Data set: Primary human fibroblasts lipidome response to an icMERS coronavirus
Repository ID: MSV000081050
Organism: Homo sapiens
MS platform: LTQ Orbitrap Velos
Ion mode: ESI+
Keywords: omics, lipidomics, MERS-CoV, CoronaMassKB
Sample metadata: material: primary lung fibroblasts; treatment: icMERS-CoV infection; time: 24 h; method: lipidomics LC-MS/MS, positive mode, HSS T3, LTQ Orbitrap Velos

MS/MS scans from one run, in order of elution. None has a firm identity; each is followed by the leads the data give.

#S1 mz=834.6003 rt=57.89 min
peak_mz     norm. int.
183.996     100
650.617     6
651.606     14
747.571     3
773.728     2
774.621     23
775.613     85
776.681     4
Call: Best ion formula, uncertain: C48H85NO8P+. A better scan would help confirm this.

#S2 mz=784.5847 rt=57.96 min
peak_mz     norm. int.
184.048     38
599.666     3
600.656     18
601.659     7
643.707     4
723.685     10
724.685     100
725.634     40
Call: Best ion formula, uncertain: C44H83NO8P+. A better scan would help confirm this. Some main peaks are unassigned, so the spectrum may be mixed.

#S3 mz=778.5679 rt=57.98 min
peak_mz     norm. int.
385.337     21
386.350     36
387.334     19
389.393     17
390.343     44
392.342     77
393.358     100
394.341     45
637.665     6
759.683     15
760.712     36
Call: Best ion formula, uncertain: C45H79NO7P+. What was isolated is the M+2 isotope of that ion.

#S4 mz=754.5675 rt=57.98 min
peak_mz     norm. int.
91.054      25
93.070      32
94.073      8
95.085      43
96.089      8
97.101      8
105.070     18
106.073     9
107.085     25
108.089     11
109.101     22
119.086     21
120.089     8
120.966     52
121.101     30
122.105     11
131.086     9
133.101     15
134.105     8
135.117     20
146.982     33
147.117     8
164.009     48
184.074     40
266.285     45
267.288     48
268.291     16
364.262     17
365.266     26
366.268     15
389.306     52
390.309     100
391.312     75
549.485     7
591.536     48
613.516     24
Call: By mass alone: 147.117 C11H15+, 135.117 C10H15+, 133.101 C10H13+, 131.086 C10H11+, 121.101 C9H13+, 119.086 C9H11+, 109.101 C8H13+, 107.085 C8H11+, 105.070 C8H9+, 97.101 C7H13+, 95.085 C7H11+, 93.070 C7H9+, 91.054 C7H7+.

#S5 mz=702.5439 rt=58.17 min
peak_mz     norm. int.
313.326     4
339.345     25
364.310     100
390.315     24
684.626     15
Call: Best ion formula, uncertain: C39H77NO7P+. Likely class: Glycerophospholipids.
Peak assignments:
- 390.315 C21H45NO3P+

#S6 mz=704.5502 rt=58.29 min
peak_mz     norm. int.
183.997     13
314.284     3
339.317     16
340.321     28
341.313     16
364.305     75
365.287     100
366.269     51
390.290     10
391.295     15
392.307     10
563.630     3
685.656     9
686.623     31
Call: Best ion formula, uncertain: C39H77NO7P+. What was isolated is the M+2 isotope of that ion.

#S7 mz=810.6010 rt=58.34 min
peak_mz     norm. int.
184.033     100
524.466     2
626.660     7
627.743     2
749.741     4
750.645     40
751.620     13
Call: Best ion formula, uncertain: C46H85NO8P+.

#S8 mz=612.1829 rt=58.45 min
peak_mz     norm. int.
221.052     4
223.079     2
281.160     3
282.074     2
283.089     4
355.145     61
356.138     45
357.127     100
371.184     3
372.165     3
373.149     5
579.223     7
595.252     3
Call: Tentative formulas, best first: C29H30N3O12+ (score 0.11, explains 84%).

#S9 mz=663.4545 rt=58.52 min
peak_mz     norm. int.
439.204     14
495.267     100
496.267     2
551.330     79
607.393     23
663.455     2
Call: Likely Tris(2,4-di-tert-butylphenyl)phosphate, CC(C)(C)c1ccc(OP(=O)(Oc2ccc(C(C)(C)C)cc2C(C)(C)C)Oc2ccc(C(C)(C)C)cc2C(C)(C)C)c(C(C)(C)C)c1 (C42H63O4P, [M+H]+). Likely class: Organic phosphoric acids and derivatives.
Ranked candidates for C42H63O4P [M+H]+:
- Tris(2,4-di-tert-butylphenyl)phosphate, CC(C)(C)c1ccc(OP(=O)(Oc2ccc(C(C)(C)C)cc2C(C)(C)C)Oc2ccc(C(C)(C)C)cc2C(C)(C)C)c(C(C)(C)C)c1 0.80
- tris(3,5-ditert-butylphenyl) phosphate, CC(C)(C)c1cc(OP(=O)(Oc2cc(C(C)(C)C)cc(C(C)(C)C)c2)Oc2cc(C(C)(C)C)cc(C(C)(C)C)c2)cc(C(C)(C)C)c1 0.04
- something else 0.16
Peak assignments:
- 439.204 C26H32O4P+
- 495.267 C30H40O4P+ (loss of C12H24)
- 551.330 C34H48O4P+ (loss of C8H16)
- 607.393 C38H56O4P+ (loss of C4H8)
- 663.455 C42H64O4P+ (precursor)

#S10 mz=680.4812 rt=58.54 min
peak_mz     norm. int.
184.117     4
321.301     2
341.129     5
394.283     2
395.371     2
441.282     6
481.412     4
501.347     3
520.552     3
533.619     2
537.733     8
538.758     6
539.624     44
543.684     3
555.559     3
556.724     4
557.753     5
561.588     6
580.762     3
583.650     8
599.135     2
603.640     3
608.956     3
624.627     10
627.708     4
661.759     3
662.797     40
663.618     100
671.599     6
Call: Best ion formula, uncertain: C42H67NO4P+. This ion alone may not settle the call. Some main peaks are unassigned, so the spectrum may be mixed.

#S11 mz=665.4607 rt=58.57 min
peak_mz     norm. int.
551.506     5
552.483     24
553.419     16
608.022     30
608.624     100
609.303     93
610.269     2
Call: Ion formula C42H64O4P+; adduct and structure open. What was isolated is the M+2 isotope of that ion.

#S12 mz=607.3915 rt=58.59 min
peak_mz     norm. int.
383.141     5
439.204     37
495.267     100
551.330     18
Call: Likely formula C38H55O4P ([M+H]+, ion C38H56O4P+).
Ranked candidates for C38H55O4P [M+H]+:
- CC(C)(C)c1ccc(OP(=O)(Oc2ccc(C(C)(C)C)cc2C(C)(C)C)Oc2ccc(C(C)(C)C)cc2C(C)(C)C)cc1 (in silico) 0.16
- (2-tert-butylphenyl) bis(2,4-ditert-butylphenyl) phosphate, CC(C)(C)c1ccc(OP(=O)(Oc2ccccc2C(C)(C)C)Oc2ccc(C(C)(C)C)cc2C(C)(C)C)c(C(C)(C)C)c1 0.04
- something else 0.80
Peak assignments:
- 383.141 C22H24O4P+
- 439.204 C26H32O4P+ (loss of C12H24)
- 495.267 C30H40O4P+ (loss of C8H16)
- 551.330 C34H48O4P+ (loss of C4H8)

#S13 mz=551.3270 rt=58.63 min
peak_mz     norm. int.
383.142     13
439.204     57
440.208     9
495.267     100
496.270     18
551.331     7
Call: Likely formula C34H47O4P ([M+H]+, ion C34H48O4P+).
Ranked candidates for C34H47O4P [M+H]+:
- bis(2,4-ditert-butylphenyl) phenyl phosphate, CC(C)(C)c1ccc(OP(=O)(Oc2ccccc2)Oc2ccc(C(C)(C)C)cc2C(C)(C)C)c(C(C)(C)C)c1 0.19
- CC(C)(C)c1ccc(OP(=O)(Oc2ccc(C(C)(C)C)cc2)Oc2ccc(C(C)(C)C)cc2C(C)(C)C)cc1 (in silico) 0.03
- something else 0.78
Peak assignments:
- 383.142 C22H24O4P+ (loss of C12H24)
- 439.204 C26H32O4P+ (loss of C8H16)
- 495.267 C30H40O4P+ (loss of C4H8)
- 551.331 C34H48O4P+ (precursor)

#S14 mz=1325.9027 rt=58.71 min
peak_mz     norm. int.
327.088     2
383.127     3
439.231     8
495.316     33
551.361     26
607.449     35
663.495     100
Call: Best ion formula, uncertain: C84H127O8P2+. This ion alone may not settle the call. Some main peaks are unassigned, so the spectrum may be mixed.

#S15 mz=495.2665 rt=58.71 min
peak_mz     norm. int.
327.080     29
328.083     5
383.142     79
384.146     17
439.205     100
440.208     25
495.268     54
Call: [M+H]+ of C30H39O4P; a weak lead is tris(4-tert-butylphenyl) phosphate, CC(C)(C)c1ccc(OP(=O)(Oc2ccc(C(C)(C)C)cc2)Oc2ccc(C(C)(C)C)cc2)cc1 or something close to it.
Ranked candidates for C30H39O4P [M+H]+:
- tris(4-tert-butylphenyl) phosphate, CC(C)(C)c1ccc(OP(=O)(Oc2ccc(C(C)(C)C)cc2)Oc2ccc(C(C)(C)C)cc2)cc1 0.45
- Tris(tert-butylphenyl) phosphate, CC(C)(C)c1ccccc1OP(=O)(Oc1ccccc1C(C)(C)C)Oc1ccccc1C(C)(C)C 0.09
- tris[4-(2-methylpropyl)phenyl] phosphate, CC(C)Cc1ccc(OP(=O)(Oc2ccc(CC(C)C)cc2)Oc2ccc(CC(C)C)cc2)cc1 0.06
- something else 0.40
Peak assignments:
- 327.080 C18H16O4P+ (loss of C12H24)
- 383.142 C22H24O4P+ (loss of C8H16)
- 439.205 C26H32O4P+ (loss of C4H8)
- 495.268 C30H40O4P+ (precursor)

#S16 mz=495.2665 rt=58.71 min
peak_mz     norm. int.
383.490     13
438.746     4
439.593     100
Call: Ion formula C30H40O4P+; adduct and structure open. A better scan would help confirm this. Some main peaks are unassigned, so the spectrum may be mixed.
